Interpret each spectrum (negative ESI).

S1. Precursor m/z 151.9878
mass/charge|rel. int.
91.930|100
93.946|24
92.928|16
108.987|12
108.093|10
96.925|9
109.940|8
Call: Likely inorganic or metal-containing ion. tR 3.1 min. CE 21.5.

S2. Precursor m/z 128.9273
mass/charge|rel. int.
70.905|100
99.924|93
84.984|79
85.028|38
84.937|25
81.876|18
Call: Likely inorganic or metal-containing ion. The spectrum may be mixed. tR 3.1 min. CE 21.5.

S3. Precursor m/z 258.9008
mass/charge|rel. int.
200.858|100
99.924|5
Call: Likely inorganic or metal-containing ion. A better scan would help confirm this. tR 3.1 min. CE 21.5.

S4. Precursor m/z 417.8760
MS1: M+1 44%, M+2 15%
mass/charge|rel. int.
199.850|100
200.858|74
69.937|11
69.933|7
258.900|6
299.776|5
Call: Likely inorganic or metal-containing ion. tR 3.1 min. CE 21.5.

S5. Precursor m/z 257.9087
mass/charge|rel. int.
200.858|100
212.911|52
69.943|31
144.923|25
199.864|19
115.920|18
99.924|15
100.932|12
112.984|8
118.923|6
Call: Likely inorganic or metal-containing ion. tR 3.1 min. CE 21.5.

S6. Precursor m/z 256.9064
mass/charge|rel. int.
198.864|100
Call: Likely inorganic or metal-containing ion. A better scan would help confirm this. tR 3.1 min. CE 21.5.

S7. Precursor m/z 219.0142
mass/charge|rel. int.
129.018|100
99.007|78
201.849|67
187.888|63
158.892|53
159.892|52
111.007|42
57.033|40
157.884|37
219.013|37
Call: Best ion formula, uncertain: C7H7O8-. tR 3.1 min. CE 21.5.

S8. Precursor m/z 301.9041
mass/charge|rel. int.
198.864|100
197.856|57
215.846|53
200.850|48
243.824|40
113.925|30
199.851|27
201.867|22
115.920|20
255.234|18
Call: Likely inorganic or metal-containing ion. tR 3.1 min. CE 21.5.

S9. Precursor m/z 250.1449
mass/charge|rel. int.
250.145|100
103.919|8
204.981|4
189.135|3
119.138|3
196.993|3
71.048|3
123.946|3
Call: Likely inorganic or metal-containing ion. A better scan would help confirm this. The spectrum may be mixed. tR 3.1 min. CE 21.5.

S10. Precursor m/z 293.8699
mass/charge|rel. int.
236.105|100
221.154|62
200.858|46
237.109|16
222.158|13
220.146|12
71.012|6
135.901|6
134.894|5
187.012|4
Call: Likely inorganic or metal-containing ion. The spectrum may be mixed. tR 3.1 min. CE 21.5.

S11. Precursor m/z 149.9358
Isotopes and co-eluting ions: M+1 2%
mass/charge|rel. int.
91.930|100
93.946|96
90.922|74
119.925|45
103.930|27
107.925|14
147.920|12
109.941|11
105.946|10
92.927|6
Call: Likely inorganic or metal-containing ion. tR 3.1 min. CE 21.5.

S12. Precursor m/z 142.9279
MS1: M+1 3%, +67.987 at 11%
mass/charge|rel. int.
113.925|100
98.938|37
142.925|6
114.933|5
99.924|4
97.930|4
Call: Likely inorganic or metal-containing ion. tR 3.1 min. CE 21.5.

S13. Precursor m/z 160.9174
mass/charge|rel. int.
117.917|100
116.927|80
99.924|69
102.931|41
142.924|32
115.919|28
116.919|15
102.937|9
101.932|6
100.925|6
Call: Likely inorganic or metal-containing ion. The spectrum may be mixed. tR 3.1 min. CE 21.5.

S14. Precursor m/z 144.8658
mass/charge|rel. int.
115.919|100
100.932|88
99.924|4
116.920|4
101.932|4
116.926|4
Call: Likely inorganic or metal-containing ion. The spectrum may be mixed. tR 3.1 min. CE 21.5.

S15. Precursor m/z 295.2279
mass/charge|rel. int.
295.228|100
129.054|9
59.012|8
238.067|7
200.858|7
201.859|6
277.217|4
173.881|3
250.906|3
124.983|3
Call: Ion formula C18H31O3-; adduct and structure open. A better scan would help confirm this. tR 3.1 min. CE 21.5.

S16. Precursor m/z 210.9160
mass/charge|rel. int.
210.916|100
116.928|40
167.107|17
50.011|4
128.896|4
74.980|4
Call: Likely inorganic or metal-containing ion. tR 3.1 min. CE 21.5.

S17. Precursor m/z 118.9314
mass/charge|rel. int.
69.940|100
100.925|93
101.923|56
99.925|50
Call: Likely inorganic or metal-containing ion. The spectrum may be mixed. tR 3.1 min. CE 21.5.

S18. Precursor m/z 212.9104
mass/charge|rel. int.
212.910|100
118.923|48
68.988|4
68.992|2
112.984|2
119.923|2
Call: Likely inorganic or metal-containing ion. tR 3.1 min. CE 21.5.

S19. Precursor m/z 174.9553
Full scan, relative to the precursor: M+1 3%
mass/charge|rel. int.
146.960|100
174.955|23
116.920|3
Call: Likely inorganic or metal-containing ion. tR 3.1 min. CE 21.5.

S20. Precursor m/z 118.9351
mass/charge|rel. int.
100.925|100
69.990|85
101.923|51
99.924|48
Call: Likely inorganic or metal-containing ion. The spectrum may be mixed. tR 3.2 min. CE 21.5.

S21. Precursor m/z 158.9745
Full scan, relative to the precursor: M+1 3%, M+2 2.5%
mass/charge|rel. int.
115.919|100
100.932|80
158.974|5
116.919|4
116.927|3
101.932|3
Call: Likely inorganic or metal-containing ion. tR 3.2 min. CE 21.5.

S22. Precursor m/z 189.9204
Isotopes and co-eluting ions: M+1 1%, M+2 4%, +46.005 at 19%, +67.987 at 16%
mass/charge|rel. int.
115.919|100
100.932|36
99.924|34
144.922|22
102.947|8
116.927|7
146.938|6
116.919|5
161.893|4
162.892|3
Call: Likely inorganic or metal-containing ion. tR 3.2 min. CE 21.5.

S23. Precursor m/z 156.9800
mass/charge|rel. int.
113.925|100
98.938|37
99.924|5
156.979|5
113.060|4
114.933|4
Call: Likely inorganic or metal-containing ion. tR 3.2 min. CE 21.5.

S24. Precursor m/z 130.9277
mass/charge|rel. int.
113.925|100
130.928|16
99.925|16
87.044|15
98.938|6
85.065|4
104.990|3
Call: Likely inorganic or metal-containing ion. tR 3.2 min. CE 21.5.

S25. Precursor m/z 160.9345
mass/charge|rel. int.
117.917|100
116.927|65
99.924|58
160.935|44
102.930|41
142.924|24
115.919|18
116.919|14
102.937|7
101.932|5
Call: Likely inorganic or metal-containing ion. The spectrum may be mixed. tR 3.2 min. CE 21.5.

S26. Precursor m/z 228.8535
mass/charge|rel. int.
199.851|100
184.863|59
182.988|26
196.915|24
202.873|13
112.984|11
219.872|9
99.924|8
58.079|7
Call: Likely inorganic or metal-containing ion. tR 3.2 min. CE 21.5.

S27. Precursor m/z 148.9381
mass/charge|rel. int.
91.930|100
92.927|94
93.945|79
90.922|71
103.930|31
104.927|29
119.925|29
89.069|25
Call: Likely inorganic or metal-containing ion. The spectrum may be mixed. tR 3.2 min. CE 21.5.

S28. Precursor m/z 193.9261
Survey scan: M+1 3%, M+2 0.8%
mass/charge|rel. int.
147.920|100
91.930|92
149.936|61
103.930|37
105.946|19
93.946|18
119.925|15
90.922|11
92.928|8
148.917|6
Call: Likely inorganic or metal-containing ion. tR 3.2 min. CE 21.5.

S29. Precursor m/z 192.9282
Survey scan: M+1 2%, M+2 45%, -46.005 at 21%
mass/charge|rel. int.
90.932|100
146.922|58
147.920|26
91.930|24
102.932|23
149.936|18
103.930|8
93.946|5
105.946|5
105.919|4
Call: Likely inorganic or metal-containing ion. tR 3.2 min. CE 21.5.

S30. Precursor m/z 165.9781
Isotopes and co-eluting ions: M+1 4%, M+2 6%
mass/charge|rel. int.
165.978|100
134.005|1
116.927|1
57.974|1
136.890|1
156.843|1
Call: Likely inorganic or metal-containing ion. tR 3.2 min. CE 21.5.

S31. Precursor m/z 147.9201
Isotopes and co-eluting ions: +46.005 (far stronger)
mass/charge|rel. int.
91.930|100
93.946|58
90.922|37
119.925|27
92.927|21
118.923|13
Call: Likely inorganic or metal-containing ion. tR 3.2 min. CE 21.5.

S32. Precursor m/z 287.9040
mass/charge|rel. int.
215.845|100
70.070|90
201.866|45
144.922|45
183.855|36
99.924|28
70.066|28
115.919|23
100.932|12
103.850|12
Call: Likely inorganic or metal-containing ion. tR 3.2 min. CE 21.5.

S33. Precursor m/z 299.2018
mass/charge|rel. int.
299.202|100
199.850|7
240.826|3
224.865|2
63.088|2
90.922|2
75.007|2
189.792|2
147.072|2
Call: Best ion formula, uncertain: C20H27O2-. This ion alone may not settle the call. The spectrum may be mixed. tR 3.2 min. CE 21.5.

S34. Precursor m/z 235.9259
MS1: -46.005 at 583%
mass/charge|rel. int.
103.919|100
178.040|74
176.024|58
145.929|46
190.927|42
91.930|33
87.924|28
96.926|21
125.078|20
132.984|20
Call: Likely inorganic or metal-containing ion. tR 3.2 min. CE 21.5.

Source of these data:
Organism: Solanum lycopersicum
Mass spectrometer: Thermo Q Exactive Plus Orbitrap
This injection: strain: Moneymaker; treatment: hypoxia (48 h waterlogging); extract: isopropanol/chloroform/methanol lipid extraction; method: C30 reversed phase, negative mode; material: roots; chromatography: Reversed phase; Thermo Accucore C30 (150 x 2.1mm,2.6um)
Project: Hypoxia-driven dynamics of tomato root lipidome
